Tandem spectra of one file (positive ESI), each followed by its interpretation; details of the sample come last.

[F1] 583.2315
583.236:100 C26H40NaO13+ (precursor)
581.330:10
580.330:17
524.206:10
523.203:29
463.183:21
403.166:16
371.207:6
347.175:5
337.096:9 C9H21O13+
324.206:5
299.132:7 C11H23O9+
298.117:19
297.115:77
267.149:12
261.139:5
261.106:5
227.138:12
227.114:6 C8H19O7+
217.121:6
216.116:43
201.122:8
169.095:6
159.059:7
157.097:6
143.081:7
125.091:5
123.115:10
Best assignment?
Best ion formula, uncertain: C26H40NaO13+. A better scan would help confirm this. (p = 0.63). Retention 5.3 min.

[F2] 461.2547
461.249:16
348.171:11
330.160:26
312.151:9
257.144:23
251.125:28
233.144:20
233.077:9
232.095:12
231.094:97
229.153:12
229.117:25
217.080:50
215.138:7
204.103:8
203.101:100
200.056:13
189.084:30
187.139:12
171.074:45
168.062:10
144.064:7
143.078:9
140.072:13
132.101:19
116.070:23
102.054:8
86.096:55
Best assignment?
Fragments with one fitting formula: 116.070 C5H10NO2+, 102.054 C4H8NO2+, 86.096 C5H12N+. Commonly read as 86.096 (leucine or isoleucine immonium), though other structures fit. Retention 2.6 min.

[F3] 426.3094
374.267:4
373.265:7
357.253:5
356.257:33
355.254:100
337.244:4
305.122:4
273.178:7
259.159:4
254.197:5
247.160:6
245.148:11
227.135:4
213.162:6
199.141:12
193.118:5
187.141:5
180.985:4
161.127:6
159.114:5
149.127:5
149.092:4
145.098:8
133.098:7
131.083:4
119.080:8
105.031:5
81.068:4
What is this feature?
Best ion formula, uncertain: C24H42NO5+. The selected precursor is its M+2 isotope peak. (p = 0.61). Retention 5.2 min.

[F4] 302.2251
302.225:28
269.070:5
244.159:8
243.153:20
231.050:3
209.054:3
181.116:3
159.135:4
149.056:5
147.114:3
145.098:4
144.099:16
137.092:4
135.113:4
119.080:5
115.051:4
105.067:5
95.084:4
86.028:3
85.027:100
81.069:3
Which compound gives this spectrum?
Ranked ion formulas (unconfirmed): C16H33NO2P+, score 0.22. Mass differences fit C3H9N to 243.153. Retention 4.4 min.

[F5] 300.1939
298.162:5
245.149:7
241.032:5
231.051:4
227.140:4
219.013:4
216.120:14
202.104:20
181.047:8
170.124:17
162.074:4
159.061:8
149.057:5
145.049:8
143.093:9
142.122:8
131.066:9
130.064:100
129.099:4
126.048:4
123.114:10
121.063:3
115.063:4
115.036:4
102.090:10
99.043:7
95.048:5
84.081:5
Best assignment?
Ranked ion formulas (unconfirmed): C12H31NO5P+, score 0.13. Fragments with one fitting formula: 84.081 C5H10N+. Retention 2.9 min.

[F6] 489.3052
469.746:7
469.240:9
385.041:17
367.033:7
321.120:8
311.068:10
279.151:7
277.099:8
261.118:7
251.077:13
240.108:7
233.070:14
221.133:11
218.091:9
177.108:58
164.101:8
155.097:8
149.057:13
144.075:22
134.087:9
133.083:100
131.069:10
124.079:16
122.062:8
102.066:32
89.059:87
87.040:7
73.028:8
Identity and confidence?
Fragments with one fitting formula: 89.059 C4H9O2+, 73.028 C3H5O2+. Commonly read as 89.059 (polyethylene glycol unit), though other structures fit. Retention 3.9 min.

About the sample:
Species: Homo sapiens
Mass spectrometer: maXis
Preparation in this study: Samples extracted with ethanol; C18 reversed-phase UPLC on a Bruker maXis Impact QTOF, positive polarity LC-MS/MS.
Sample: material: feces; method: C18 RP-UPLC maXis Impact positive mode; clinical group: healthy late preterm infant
